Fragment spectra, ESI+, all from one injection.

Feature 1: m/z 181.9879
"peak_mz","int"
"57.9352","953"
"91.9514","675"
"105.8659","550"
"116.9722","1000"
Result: Reads as inorganic or metal-containing ion. Eluted at 25.2 min. Energy setting: 53.

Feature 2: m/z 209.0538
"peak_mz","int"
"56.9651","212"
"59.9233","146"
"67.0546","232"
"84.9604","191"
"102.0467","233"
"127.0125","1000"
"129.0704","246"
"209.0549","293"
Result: Composition C12H12ClO+; not identified further. What was isolated is the M+2 isotope of that ion. Eluted at 25.2 min. Energy setting: 53.

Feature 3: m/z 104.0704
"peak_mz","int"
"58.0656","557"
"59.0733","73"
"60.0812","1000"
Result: C4H10NO2+; most likely C4H9NO2 as [M+H]+. No structure assigned. The spectrum may be mixed. Eluted at 25.2 min. Energy setting: 53.
Fragment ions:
- 60.0812 = C3H10N+
- 58.0656 = C3H8N+

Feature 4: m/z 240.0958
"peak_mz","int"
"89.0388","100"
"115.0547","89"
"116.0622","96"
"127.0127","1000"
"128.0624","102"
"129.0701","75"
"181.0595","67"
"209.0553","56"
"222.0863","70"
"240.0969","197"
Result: Composition C13H17ClNO+; not identified further. What was isolated is the M+2 isotope of that ion. Eluted at 25.2 min. Energy setting: 53.

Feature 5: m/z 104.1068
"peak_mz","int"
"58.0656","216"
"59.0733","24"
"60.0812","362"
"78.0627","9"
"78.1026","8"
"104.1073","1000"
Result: [M]+ of C5H14NO; best candidate, uncertain: Choline, C[N+](C)(C)CCO. Class: Organonitrogen compounds. Eluted at 25.2 min. Energy setting: 53.
Ranked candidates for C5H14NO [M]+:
- Choline, C[N+](C)(C)CCO: 67%
- something else: 33%
Fragment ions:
- 104.1073 = C5H14NO+ precursor
- 60.0812 = C3H10N+
- 58.0656 = C3H8N+

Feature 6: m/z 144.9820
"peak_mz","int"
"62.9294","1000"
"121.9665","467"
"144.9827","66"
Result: Reads as inorganic or metal-containing ion. A better scan would help confirm this. Eluted at 25.2 min. Energy setting: 53.

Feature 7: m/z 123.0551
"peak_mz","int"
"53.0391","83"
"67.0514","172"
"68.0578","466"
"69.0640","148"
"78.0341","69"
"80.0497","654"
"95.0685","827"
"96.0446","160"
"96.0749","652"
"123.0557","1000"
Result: Composition C6H7N2O+; not identified further. The spectrum may be mixed. Eluted at 25.2 min. Energy setting: 53.

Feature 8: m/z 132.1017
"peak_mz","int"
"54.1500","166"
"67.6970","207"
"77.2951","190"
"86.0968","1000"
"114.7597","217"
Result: C6H14NO2+; most likely C6H13NO2 as [M+H]+. No structure assigned. Class: Carboxylic acids and derivatives. A better scan would help confirm this. Eluted at 25.2 min. Energy setting: 53.
Ranked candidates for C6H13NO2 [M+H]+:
- Isoleucine, CCC(C)C(N)C(=O)O: 25%
- Leucine, CC(C)CC(N)C(=O)O: 5%
- something else: 70%
Fragment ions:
- 86.0968 = C5H12N+

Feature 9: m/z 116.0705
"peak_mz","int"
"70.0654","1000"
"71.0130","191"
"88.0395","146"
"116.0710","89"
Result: [M+H]+ of C5H9NO2; best candidate, uncertain: Proline, O=C(O)C1CCCN1. Eluted at 25.2 min. Energy setting: 53.
Ranked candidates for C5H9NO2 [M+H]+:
- Proline, O=C(O)C1CCCN1: 59%
- something else: 41%
Fragment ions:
- 116.0710 = C5H10NO2+ precursor
- 88.0395 = C3H6NO2+
- 71.0130 = C3H3O2+
- 70.0654 = C4H8N+

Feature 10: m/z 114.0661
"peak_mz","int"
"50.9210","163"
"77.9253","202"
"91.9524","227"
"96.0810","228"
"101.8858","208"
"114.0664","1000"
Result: Tentative composition C4H8N3O+. The spectrum may be mixed. Eluted at 25.2 min. Energy setting: 53.

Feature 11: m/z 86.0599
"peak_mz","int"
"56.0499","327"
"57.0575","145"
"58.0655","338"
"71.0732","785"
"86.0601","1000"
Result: C4H8NO+; most likely C4H7NO as [M+H]+. No structure assigned. The spectrum may be mixed. Eluted at 25.2 min. Energy setting: 53.
Ranked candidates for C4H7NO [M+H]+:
- 2-Pyrrolidinone, OC1=NCCC1: 13%
- 1-(aziridin-1-yl)ethanone, CC(=O)N1CC1: 4%
- something else: 83%
Fragment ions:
- 86.0601 = C4H8NO+ precursor
- 58.0655 = C3H8N+
- 56.0499 = C3H6N+

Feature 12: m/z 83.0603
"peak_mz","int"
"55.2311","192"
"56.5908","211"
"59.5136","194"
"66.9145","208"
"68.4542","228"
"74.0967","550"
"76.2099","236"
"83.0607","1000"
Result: Composition C4H7N2+; not identified further. A better scan would help confirm this. Much of the strong signal is not assigned to this ion. Eluted at 25.3 min. Energy setting: 53.

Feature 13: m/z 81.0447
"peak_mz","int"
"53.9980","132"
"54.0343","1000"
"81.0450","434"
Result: C4H5N2+; most likely C4H4N2 as [M+H]+. No structure assigned. Eluted at 25.3 min. Energy setting: 53.
Ranked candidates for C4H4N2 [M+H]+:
- Pyrimidine, c1cncnc1: 29%
- Pyridazine, c1ccnnc1: 7%
- Pyrazine, c1cnccn1: 7%
- something else: 57%
Fragment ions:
- 81.0450 = C4H5N2+ precursor
- 54.0343 = C3H4N+

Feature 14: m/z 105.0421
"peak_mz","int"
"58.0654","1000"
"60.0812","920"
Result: Composition C4H6N2Na+; not identified further. Another ion of the same compound would help confirm this. Eluted at 25.3 min. Energy setting: 53.

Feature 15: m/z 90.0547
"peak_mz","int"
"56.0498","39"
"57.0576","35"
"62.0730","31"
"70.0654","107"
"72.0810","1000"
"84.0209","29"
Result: Composition C3H8NO2+; not identified further. Much of the strong signal is not assigned to this ion. The spectrum may be mixed. Eluted at 25.3 min. Energy setting: 53.

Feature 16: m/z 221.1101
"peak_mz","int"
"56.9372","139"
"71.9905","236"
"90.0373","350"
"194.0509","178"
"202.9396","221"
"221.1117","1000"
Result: Likely Xylazine, Cc1cccc(C)c1NC1=NCCCS1 (C12H16N2S, [M+H]+). Eluted at 25.3 min. Energy setting: 53.
Ranked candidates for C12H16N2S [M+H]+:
- Xylazine, Cc1cccc(C)c1NC1=NCCCS1: 71%
- N-(2,5-dimethylphenyl)-5,6-dihydro-4H-1,3-thiazin-2-amine, Cc1ccc(C)c(NC2=NCCCS2)c1: 3%
- something else: 26%
Fragment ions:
- 221.1117 = C12H17N2S+ precursor
- 90.0373 = C3H8NS+
- 71.9905 = C2H2NS+

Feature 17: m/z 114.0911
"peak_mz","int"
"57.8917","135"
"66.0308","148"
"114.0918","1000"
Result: Composition C6H12NO+; not identified further. A better scan would help confirm this. The spectrum may be mixed. Eluted at 25.3 min. Energy setting: 53.

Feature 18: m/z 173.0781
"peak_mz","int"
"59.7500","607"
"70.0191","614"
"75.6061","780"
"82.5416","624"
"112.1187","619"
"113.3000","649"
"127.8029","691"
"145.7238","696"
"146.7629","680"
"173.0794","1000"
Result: Tentative composition C6H14NaO4+. Another ion of the same compound would help confirm this. Much of the strong signal is not assigned to this ion. Eluted at 25.3 min. Energy setting: 53.

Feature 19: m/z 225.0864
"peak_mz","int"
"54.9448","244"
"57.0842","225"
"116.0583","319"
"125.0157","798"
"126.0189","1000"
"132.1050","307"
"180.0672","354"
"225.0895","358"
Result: Composition C12H15ClNO+; not identified further. What was isolated is the M+1 isotope of that ion. Eluted at 25.3 min. Energy setting: 53.

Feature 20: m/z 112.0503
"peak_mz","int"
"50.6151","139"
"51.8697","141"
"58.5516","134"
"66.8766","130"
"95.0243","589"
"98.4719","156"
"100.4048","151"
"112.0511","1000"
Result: Composition C4H6N3O+; not identified further. A better scan would help confirm this. Eluted at 25.3 min. Energy setting: 53.

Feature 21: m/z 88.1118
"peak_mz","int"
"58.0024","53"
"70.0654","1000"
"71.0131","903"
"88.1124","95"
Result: Composition C5H14N+; not identified further. The spectrum may be mixed. Eluted at 25.3 min. Energy setting: 53.

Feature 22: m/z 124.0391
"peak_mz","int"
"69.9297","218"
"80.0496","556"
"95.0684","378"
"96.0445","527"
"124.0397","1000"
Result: [M+H]+ of C6H5NO2; a weak lead is nicotinic acid, O=C(O)c1cccnc1 or something close to it. Class: Pyridines and derivatives. The spectrum may be mixed. Eluted at 25.3 min. Energy setting: 53.
Ranked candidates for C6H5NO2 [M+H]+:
- nicotinic acid, O=C(O)c1cccnc1: 48%
- Isonicotinic acid, O=C(O)c1ccncc1: 21%
- something else: 31%
Fragment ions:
- 124.0397 = C6H6NO2+ precursor
- 96.0445 = C5H6NO+
- 80.0496 = C5H6N+

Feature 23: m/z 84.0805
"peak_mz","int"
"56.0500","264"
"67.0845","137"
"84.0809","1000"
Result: Composition C5H10N+; not identified further. A better scan would help confirm this. The spectrum may be mixed. Eluted at 25.4 min. Energy setting: 53.
Ranked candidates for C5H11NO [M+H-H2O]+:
- Prolinol, OCC1CCCN1: 22%
- something else: 78%
Fragment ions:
- 84.0809 = C5H10N+ precursor
- 56.0500 = C3H6N+

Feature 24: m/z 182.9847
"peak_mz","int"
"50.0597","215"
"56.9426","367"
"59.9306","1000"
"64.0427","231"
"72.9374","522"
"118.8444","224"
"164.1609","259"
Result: Reads as inorganic or metal-containing ion. A better scan would help confirm this. Eluted at 25.4 min. Energy setting: 53.

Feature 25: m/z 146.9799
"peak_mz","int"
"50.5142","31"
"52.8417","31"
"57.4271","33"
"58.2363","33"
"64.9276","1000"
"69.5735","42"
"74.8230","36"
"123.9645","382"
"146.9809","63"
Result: Reads as inorganic or metal-containing ion. Eluted at 25.4 min. Energy setting: 53.

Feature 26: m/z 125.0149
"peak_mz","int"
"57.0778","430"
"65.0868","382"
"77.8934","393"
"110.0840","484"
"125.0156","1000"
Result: Tentative composition C7H6Cl+. A better scan would help confirm this. Eluted at 25.4 min. Energy setting: 53.

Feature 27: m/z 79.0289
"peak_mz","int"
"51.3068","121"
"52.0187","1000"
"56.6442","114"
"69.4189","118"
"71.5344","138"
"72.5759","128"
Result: C4H3N2+; most likely C4H2N2 as [M+H]+. No structure assigned. A better scan would help confirm this. Eluted at 25.4 min. Energy setting: 53.
Ranked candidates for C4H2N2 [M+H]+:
- fumaronitrile, N#CC=CC#N: 30%
- 2-methylidenepropanedinitrile, C=C(C#N)C#N: 4%
- something else: 66%
Fragment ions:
- 52.0187 = C3H2N+

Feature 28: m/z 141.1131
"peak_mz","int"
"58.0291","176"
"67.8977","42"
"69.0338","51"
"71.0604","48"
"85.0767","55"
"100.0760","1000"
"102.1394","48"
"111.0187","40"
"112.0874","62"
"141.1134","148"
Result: Composition C6H13N4+; not identified further. Much of the strong signal is not assigned to this ion. Eluted at 25.4 min. Energy setting: 53.

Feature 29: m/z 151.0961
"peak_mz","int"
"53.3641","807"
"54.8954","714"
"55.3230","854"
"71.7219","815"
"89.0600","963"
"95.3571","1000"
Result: Composition C6H15O4+; not identified further. A better scan would help confirm this. Much of the strong signal is not assigned to this ion. Eluted at 25.4 min. Energy setting: 53.

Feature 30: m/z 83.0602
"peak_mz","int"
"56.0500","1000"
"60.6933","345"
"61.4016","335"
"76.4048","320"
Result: C4H7N2+; most likely C4H6N2 as [M+H]+. No structure assigned. A better scan would help confirm this. Eluted at 25.4 min. Energy setting: 53.
Ranked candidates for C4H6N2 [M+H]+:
- Fomepizole, Cc1cn[nH]c1: 37%
- 1-Methylimidazole, Cn1ccnc1: 11%
- 4-methylimidazole, Cc1cnc[nH]1: 5%
- something else: 47%
Fragment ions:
- 56.0500 = C3H6N+

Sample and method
Species: Rattus norvegicus
Mass spectrometer: Thermo Q Exactive Orbitrap
Health: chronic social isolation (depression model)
Treatment: vehicle (saline)
Material: serum
Time: 3 weeks treatment
This injection: chromatography: HILIC; SeQuant ZIC-HILIC (150 x 2.1mm,5um); group: Chronic social isolation
Dataset: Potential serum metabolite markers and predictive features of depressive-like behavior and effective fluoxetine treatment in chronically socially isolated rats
